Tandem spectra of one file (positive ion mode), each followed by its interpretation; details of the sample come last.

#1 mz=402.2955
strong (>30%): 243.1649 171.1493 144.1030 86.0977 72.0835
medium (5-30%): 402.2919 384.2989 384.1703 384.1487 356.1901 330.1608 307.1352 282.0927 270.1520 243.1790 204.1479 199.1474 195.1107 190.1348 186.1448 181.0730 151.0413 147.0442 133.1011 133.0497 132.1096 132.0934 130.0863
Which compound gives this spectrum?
By mass alone: 144.1030 C7H14NO2+, 133.1011 C10H13+, 86.0977 C5H12N+. Elutes at 861 s.

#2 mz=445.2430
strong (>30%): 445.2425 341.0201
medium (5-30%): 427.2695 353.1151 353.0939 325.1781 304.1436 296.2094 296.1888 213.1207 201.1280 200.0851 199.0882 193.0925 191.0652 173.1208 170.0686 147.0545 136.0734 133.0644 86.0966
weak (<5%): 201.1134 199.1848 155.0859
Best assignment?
By mass alone: 155.0859 C12H11+, 86.0966 C5H12N+. Elutes at 860 s.

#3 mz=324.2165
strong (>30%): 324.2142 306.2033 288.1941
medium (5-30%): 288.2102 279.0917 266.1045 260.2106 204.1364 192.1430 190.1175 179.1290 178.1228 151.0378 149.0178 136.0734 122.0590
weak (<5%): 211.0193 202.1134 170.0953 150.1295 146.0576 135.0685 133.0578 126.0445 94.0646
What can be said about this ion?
Tentative composition C18H30NO4+. This ion alone may not settle the call. Elutes at 861 s.

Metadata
Source given for the study: vinegar
Instrument: Agilent 5977B,  TripleTOF5600
Material: commercial vinegar
Project: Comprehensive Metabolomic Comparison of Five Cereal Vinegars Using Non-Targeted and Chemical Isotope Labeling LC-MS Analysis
